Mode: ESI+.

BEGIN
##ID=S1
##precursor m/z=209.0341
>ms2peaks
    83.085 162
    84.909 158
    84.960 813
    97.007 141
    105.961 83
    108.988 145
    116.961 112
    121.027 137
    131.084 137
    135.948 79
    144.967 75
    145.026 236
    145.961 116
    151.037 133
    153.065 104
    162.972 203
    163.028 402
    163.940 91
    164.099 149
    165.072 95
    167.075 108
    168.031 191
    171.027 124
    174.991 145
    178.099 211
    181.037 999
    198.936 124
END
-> Losses from the precursor: CH2O2 to 163.028. Retention 1.4 min.

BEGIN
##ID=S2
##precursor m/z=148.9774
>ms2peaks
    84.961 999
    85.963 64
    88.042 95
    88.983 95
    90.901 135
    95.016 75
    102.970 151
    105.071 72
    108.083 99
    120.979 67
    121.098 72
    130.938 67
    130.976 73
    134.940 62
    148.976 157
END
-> Reads as iron adduct ion (FeC2H7NO3+). This scan alone may not settle the call. Retention 2.3 min.

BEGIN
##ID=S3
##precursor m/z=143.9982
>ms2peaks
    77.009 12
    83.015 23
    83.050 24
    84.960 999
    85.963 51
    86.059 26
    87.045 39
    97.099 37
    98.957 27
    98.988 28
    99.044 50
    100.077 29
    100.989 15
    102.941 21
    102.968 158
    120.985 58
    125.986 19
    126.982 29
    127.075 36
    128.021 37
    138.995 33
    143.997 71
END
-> Reads as inorganic or metal-containing ion. Retention 2.3 min.

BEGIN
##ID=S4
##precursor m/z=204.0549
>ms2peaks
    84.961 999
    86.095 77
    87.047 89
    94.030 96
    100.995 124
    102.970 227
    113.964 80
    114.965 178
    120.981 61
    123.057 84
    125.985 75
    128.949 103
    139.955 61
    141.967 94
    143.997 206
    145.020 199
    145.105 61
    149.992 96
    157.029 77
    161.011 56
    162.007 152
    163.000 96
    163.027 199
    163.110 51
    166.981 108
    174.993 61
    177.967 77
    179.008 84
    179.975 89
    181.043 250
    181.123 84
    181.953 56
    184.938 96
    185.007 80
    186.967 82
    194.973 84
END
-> Losses from the precursor: C3H6 to 162.007. Retention 2.4 min.

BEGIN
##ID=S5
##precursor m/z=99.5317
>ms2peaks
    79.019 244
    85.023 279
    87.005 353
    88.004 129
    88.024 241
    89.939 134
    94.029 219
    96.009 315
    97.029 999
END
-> Unknown. Retention 2.5 min.

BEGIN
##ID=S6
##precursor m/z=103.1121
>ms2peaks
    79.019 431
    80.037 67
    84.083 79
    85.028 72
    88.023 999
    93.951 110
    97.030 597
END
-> The ion is C6H15O+. This scan alone may not settle the call. Some main peaks are unassigned, so the spectrum may be mixed. Retention 2.7 min.

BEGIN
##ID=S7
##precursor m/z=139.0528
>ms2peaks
    75.997 51
    82.989 999 [H4O3P+ loss of C4H8]
    93.071 55
    97.024 66
    97.068 72
    103.024 73
    106.032 51
    110.997 42
    111.023 366
    111.092 69
    116.971 46
    117.039 51
    120.939 49
    121.080 63
    126.044 55
    129.980 58
    134.012 61
    139.053 166 [C4H12O3P+ precursor]
END
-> Likely diethyl phosphonate, CCO[PH](=O)OCC (C4H11O3P, [M+H]+). This scan alone may not settle the call. Retention 2.8 min.
Possible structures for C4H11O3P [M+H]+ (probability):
- diethyl phosphonate, CCO[PH](=O)OCC, p=0.71
- other, p=0.29

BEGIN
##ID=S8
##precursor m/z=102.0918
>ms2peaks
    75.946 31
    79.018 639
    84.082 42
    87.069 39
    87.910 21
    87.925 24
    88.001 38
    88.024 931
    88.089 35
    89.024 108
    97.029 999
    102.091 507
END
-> Tentative composition C5H12NO+. This spectrum alone may not be enough to confirm it. Some main peaks are unassigned, so the spectrum may be mixed. Retention 2.8 min.

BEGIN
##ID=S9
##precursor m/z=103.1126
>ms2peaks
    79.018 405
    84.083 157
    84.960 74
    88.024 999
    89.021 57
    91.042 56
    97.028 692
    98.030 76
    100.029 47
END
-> C6H15O+; most likely C6H14O as [M+H]+. No structure assigned. Some main peaks are unassigned, so the spectrum may be mixed. Retention 3.3 min.

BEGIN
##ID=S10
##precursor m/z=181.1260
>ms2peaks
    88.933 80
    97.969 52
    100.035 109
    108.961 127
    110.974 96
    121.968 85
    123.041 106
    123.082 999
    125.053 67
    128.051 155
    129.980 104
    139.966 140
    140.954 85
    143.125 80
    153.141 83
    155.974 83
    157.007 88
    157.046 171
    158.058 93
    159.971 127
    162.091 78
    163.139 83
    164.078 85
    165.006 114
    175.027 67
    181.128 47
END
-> Tentative composition C8H21O2S+. This ion alone may not settle the call. Some main peaks are unassigned, so the spectrum may be mixed. Retention 3.3 min.

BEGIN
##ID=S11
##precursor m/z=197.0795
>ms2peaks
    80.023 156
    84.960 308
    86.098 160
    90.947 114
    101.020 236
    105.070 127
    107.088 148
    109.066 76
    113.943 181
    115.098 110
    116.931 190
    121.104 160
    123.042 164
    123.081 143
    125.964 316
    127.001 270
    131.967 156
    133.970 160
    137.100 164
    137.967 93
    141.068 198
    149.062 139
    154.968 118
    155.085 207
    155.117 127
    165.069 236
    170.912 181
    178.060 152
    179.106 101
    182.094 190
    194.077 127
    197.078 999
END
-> No confident match or formula. Retention 3.4 min.

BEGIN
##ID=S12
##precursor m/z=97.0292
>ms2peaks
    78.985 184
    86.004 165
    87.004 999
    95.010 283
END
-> Tentative composition C5H5O2+. Some main peaks are unassigned, so the spectrum may be mixed. Retention 3.6 min.

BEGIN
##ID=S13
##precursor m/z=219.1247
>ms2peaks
    75.046 153
    80.949 97
    83.012 122 [C4H3O2+]
    89.022 81
    97.991 67
    103.076 309 [C5H11O2+]
    117.056 999 [C5H9O3+]
    141.096 58
    145.085 626 [C7H13O3+ loss of C3H6O2]
    145.991 67
    146.115 97
    150.955 86
    157.008 33
    160.078 81
    163.100 95
    173.086 78
    176.101 97
    177.962 81
    179.011 95
    195.019 86
    200.968 56
END
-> Tentative composition C10H19O5+. This spectrum alone may not be enough to confirm it. Retention 3.7 min.

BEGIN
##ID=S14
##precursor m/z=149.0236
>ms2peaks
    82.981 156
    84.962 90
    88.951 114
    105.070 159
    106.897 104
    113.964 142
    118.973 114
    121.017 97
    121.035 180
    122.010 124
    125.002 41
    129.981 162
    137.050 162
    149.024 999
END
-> Tentative composition C8H5O3+. May be an in-source fragment. Some main peaks are unassigned, so the spectrum may be mixed. Retention 3.7 min.

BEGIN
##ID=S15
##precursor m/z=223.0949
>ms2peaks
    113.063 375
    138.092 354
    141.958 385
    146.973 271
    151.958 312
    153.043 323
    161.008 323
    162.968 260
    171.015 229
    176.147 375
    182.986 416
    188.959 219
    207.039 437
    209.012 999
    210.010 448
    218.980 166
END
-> Tentative composition C10H16NaO4+. This ion alone may not settle the call. Some main peaks are unassigned, so the spectrum may be mixed. Retention 3.8 min.

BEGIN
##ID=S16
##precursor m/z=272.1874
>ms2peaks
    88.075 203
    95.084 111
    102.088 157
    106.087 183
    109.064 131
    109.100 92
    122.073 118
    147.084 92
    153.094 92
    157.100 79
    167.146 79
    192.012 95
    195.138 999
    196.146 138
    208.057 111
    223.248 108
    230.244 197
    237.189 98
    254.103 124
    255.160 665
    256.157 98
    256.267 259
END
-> Losses from the precursor: NH3 to 255.160. Tentative formulas, best first: C14H26NO4+ (score 0.77, explains 53%). If C14H26NO4+: peaks explained: 256.157 C13H22NO4+, 255.160 C14H23O4+, 195.138 C12H19O2+, 157.100 C12H13+, 109.100 C8H13+, 109.064 C7H9O+. Retention 3.9 min.

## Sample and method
MS platform: maXis
Run type: blank
Project: CMI - UVA Fecal Metabolomics 10.11.2018
Tags: CMI, GNPS, Fecal, Metabolomics
Repository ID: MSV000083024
